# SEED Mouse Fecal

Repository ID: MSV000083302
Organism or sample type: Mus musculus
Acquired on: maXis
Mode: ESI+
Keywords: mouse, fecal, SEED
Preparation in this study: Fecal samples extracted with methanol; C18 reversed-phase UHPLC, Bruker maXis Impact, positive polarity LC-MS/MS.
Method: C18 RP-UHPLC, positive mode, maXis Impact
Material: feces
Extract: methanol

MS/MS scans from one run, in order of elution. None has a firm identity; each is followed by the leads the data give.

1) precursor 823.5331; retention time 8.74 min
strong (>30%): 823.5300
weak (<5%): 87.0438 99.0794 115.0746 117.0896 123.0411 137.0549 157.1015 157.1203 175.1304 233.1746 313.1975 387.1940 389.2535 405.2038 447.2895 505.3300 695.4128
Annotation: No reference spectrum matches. No formula scored well. Fragments with one fitting formula: 157.1015 C12H13+, 87.0438 C4H7O2+.

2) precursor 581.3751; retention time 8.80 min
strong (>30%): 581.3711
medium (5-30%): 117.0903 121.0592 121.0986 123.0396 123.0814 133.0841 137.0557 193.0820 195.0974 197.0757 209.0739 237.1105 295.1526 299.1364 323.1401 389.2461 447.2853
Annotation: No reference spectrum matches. No formula scored well.

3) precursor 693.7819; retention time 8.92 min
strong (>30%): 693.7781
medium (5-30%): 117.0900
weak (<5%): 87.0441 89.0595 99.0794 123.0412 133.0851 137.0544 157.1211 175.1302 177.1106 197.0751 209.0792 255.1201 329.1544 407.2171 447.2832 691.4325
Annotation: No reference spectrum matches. No formula scored well. Fragments with one fitting formula: 89.0595 C4H9O2+, 87.0441 C4H7O2+. Possible markers: 89.0595 (polyethylene glycol unit).

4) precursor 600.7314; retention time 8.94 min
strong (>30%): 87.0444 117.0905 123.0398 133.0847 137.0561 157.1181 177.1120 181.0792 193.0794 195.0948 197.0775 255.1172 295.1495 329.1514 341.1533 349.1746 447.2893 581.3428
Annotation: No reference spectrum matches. No formula scored well. Fragments with one fitting formula: 87.0444 C4H7O2+.

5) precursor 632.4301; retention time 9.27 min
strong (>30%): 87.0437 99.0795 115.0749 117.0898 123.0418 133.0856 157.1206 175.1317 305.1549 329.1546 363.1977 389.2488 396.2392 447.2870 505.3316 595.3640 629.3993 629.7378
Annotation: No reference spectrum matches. Formula candidates: C32H62N3O7S+ (score 0.18, explains 77%). Fragments with one fitting formula: 87.0437 C4H7O2+.

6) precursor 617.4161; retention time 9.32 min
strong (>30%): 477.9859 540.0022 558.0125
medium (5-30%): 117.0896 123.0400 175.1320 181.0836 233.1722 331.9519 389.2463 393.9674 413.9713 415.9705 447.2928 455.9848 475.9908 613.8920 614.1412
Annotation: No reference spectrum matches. No formula scored well.

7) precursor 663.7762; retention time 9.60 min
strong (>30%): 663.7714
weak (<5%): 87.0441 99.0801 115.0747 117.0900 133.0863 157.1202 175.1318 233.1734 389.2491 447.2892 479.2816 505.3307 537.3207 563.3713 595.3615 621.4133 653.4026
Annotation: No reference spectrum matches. No formula scored well. Fragments with one fitting formula: 133.0863 C6H13O3+, 87.0441 C4H7O2+. Possible markers: 133.0863 (polyethylene glycol unit).

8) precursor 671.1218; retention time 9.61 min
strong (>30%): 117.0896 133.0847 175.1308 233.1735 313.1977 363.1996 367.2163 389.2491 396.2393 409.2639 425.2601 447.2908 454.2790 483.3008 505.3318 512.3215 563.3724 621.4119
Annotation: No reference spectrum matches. No formula scored well.

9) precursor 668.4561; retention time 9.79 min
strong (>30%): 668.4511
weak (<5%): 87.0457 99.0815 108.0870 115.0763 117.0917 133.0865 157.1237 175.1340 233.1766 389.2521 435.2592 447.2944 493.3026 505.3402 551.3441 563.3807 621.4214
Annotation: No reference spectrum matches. No formula scored well. Fragments with one fitting formula: 133.0865 C6H13O3+, 117.0917 C6H13O2+. Possible markers: 133.0865 (polyethylene glycol unit).
